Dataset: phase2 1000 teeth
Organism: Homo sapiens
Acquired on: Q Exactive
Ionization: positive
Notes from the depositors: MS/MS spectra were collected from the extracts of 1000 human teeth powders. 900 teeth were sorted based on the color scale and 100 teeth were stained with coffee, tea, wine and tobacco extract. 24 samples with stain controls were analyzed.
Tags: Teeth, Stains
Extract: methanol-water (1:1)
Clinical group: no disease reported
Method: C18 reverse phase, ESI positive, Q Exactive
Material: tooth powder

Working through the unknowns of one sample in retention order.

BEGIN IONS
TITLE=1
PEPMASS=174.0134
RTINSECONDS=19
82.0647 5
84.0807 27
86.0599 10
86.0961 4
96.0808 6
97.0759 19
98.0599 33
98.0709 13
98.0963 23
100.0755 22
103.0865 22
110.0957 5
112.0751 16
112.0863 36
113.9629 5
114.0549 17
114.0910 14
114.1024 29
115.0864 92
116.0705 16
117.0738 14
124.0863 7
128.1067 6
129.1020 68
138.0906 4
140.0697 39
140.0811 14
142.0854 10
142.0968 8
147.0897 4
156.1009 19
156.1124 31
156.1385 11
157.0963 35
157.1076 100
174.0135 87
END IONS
No formula scored well. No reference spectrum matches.

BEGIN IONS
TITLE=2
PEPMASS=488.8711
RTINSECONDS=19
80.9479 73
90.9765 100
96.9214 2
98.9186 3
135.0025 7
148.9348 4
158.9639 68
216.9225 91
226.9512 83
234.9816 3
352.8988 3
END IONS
Reads as inorganic or metal-containing ion. (p = 0.80)

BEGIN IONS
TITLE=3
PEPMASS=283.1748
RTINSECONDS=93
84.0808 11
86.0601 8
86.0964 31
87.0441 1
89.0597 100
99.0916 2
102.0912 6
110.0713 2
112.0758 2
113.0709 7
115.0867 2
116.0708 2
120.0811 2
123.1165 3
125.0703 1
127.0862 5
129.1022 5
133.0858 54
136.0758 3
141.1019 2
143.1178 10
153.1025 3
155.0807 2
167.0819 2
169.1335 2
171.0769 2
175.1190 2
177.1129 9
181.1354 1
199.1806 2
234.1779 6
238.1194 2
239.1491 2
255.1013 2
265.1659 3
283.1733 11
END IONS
Tentative formulas, best first: C13H23N4O3+, score 0.60. If right, neutral C13H22N4O3, [M+H]+. If C13H23N4O3+: fragments: 143.1178 C7H15N2O+, 129.1022 C6H13N2O+, 127.0862 C6H11N2O+, 113.0709 C5H9N2O+, 102.0912 C5H12NO+, 86.0964 C5H12N+, 86.0601 C4H8NO+, 84.0808 C5H10N+. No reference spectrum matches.

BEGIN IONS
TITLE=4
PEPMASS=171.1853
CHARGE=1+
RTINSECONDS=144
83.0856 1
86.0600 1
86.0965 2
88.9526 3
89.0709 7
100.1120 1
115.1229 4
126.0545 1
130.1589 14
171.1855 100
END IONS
Tentative composition C10H23N2+. (p = 0.78).
Annotated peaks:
- m/z 171.1855 precursor
- m/z 130.1589 C8H20N+
- m/z 115.1229 C6H15N2+
- m/z 100.1120 C6H14N+
- m/z 86.0965 C5H12N+
- m/z 83.0856 C6H11+

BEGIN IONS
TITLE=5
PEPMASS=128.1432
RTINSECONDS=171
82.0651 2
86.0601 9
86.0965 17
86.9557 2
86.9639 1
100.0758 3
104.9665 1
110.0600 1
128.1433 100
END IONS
Ion C8H18N+, likely [M+H]+ of C8H17N; structure open. (p = 0.74).
Annotated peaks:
- m/z 128.1433 precursor
- m/z 86.0965 C5H12N+

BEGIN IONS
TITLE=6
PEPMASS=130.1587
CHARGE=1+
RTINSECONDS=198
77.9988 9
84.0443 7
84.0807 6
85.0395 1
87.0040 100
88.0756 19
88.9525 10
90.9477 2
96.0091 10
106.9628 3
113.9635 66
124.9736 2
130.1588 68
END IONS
Tentative composition C8H20N+. May be an in-source fragment. Some main peaks are unassigned, so the spectrum may be mixed.

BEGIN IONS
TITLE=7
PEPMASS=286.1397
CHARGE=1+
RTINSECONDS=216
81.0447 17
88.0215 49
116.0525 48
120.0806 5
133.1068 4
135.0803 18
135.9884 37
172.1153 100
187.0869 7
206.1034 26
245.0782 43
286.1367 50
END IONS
Fragments with one fitting formula: 135.0803 C9H11O+, 81.0447 C4H5N2+. Tentative formulas, best first: C13H24N3S2+, score 0.17. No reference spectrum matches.

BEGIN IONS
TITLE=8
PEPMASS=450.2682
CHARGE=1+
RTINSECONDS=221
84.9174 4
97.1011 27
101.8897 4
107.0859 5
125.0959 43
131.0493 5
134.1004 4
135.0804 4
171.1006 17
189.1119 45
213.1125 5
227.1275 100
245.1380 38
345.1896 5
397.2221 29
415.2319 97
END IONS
Tentative composition C21H40NO9+.
Annotated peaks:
- m/z 415.2319 C21H35O8+
- m/z 397.2221 C21H33O7+
- m/z 345.1896 C17H29O7+
- m/z 245.1380 C12H21O5+
- m/z 227.1275 C12H19O4+
- m/z 213.1125 C11H17O4+
- m/z 189.1119 C9H17O4+
- m/z 171.1006 C9H15O3+
- m/z 135.0804 C9H11O+
- m/z 131.0493 C9H7O+
- m/z 125.0959 C8H13O+
- m/z 107.0859 C8H11+
- m/z 97.1011 C7H13+

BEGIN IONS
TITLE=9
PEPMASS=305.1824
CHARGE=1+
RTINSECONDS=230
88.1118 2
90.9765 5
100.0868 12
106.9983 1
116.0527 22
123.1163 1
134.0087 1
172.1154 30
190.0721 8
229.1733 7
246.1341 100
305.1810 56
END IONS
Tentative formulas, best first: C13H29N4S2+, score 0.59. If right, neutral C13H28N4S2, [M+H]+. If C13H29N4S2+: peaks explained: 246.1341 C12H24NS2+, 229.1733 C12H25N2S+, 190.0721 C8H16NS2+, 172.1154 C9H18NS+, 116.0527 C5H10NS+, 100.0868 C4H10N3+. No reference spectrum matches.

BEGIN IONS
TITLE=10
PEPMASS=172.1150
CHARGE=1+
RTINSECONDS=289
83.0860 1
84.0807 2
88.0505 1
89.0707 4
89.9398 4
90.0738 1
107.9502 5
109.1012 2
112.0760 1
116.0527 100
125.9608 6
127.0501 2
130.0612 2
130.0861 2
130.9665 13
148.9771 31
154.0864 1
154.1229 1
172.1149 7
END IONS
Composition C9H18NS+; not identified further. A better scan would help confirm this. (p = 0.96).
Annotated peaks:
- m/z 172.1149 precursor
- m/z 116.0527 C5H10NS+
Structure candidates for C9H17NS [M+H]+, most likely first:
- CC1=NC(CC(C)C)SC1C 0.08
- CCC(C)CCCCN=C=S (in silico) 0.03
- other 0.89

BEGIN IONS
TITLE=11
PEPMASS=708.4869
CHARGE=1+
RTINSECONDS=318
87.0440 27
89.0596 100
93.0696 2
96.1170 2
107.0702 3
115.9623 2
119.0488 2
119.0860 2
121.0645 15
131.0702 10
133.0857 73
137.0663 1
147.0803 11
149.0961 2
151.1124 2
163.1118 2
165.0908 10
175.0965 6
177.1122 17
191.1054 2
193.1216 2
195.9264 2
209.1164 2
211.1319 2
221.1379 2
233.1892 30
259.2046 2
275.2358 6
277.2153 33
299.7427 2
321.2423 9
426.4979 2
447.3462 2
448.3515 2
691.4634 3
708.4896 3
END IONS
[M+NH4]+ of C36H66O12; best candidate, uncertain: Octoxynol-11, CC(C)(C)CC(C)(C)c1ccc(OCCOCCOCCOCCOCCOCCOCCOCCOCCOCCOCCO)cc1. (p = 0.58).
Annotated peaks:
- m/z 708.4896 precursor
- m/z 321.2423 C20H33O3+
- m/z 277.2153 C18H29O2+
- m/z 275.2358 C19H31O+
- m/z 233.1892 C16H25O+
- m/z 177.1122 C8H17O4+
- m/z 175.0965 C8H15O4+
- m/z 165.0908 C10H13O2+
- m/z 147.0803 C10H11O+
- m/z 133.0857 C6H13O3+
- m/z 131.0702 C6H11O3+
- m/z 121.0645 C8H9O+
- m/z 89.0596 C4H9O2+
- m/z 87.0440 C4H7O2+
Structure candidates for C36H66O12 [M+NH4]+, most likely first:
- Octoxynol-11, CC(C)(C)CC(C)(C)c1ccc(OCCOCCOCCOCCOCCOCCOCCOCCOCCOCCOCCO)cc1 0.58
- CCCCCCCCc1ccc(OCCOCCOCCOCCOCCOCCOCCOCCOCCOCCOCCO)cc1 0.08
- other 0.34

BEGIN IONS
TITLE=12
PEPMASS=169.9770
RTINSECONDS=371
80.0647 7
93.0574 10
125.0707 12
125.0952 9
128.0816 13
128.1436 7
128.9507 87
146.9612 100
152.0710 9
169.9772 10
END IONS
Reads as inorganic or metal-containing ion. (p = 0.80)

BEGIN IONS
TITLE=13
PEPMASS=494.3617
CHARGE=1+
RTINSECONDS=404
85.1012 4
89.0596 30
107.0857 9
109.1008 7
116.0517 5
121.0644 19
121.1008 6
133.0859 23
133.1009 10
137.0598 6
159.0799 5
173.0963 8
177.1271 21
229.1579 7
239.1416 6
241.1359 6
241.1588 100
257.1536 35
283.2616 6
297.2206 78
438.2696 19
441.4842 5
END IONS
Fragments with one fitting formula: 133.1009 C10H13+, 133.0859 C6H13O3+, 121.1008 C9H13+, 109.1008 C8H13+, 107.0857 C8H11+, 89.0596 C4H9O2+. No formula scored well. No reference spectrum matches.

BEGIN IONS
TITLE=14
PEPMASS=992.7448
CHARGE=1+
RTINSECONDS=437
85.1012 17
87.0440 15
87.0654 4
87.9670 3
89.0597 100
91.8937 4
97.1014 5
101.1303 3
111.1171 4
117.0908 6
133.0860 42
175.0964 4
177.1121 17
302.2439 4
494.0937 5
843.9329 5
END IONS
Tentatively CCCCCCCCCCCCCCCCCCOCCOCCOCCOCCOCCOCCOCCOCCOCCOCCOCCOCCOCCOCCOCCOCCO or a related isomer (C50H102O17, [M+NH4]+). (p = 0.51).
Annotated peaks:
- m/z 177.1121 C8H17O4+
- m/z 133.0860 C6H13O3+
- m/z 117.0908 C6H13O2+
- m/z 111.1171 C8H15+
- m/z 97.1014 C7H13+
- m/z 89.0597 C4H9O2+
- m/z 87.0440 C4H7O2+
- m/z 85.1012 C6H13+
Structure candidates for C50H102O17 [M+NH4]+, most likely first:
- CCCCCCCCCCCCCCCCCCOCCOCCOCCOCCOCCOCCOCCOCCOCCOCCOCCOCCOCCOCCOCCOCCO 0.51
- CC(C)CCCCCCCCCCCCCCCOCCOCCOCCOCCOCCOCCOCCOCCOCCOCCOCCOCCOCCOCCOCCOCCO 0.04
- other 0.45

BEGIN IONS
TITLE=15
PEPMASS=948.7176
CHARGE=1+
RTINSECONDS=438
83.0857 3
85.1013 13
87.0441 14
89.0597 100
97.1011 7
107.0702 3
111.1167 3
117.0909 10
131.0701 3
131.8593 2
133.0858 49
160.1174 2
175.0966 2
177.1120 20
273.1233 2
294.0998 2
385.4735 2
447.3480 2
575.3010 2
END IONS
Ion C48H102NO16+, likely [M+NH4]+ of C48H98O16; structure open. (p = 0.89).
Annotated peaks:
- m/z 177.1120 C8H17O4+
- m/z 133.0858 C6H13O3+
- m/z 117.0909 C6H13O2+
- m/z 97.1011 C7H13+
- m/z 89.0597 C4H9O2+
- m/z 87.0441 C4H7O2+
- m/z 85.1013 C6H13+
Structure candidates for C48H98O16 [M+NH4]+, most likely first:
- CCCCCCCCCCCCCCCCCCOCCOCCOCCOCCOCCOCCOCCOCCOCCOCCOCCOCCOCCOCCOCCO 0.48
- other 0.52

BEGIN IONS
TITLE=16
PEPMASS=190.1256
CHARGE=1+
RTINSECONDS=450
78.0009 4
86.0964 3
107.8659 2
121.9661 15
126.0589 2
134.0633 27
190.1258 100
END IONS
Ion C9H20NOS+, likely [M+H]+ of C9H19NOS; structure open. (p = 0.82).
Annotated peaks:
- m/z 190.1258 precursor
- m/z 134.0633 C5H12NOS+
- m/z 86.0964 C5H12N+
- m/z 78.0009 CH4NOS+

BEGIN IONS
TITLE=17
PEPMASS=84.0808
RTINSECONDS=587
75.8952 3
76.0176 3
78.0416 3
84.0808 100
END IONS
Tentative composition C5H10N+.
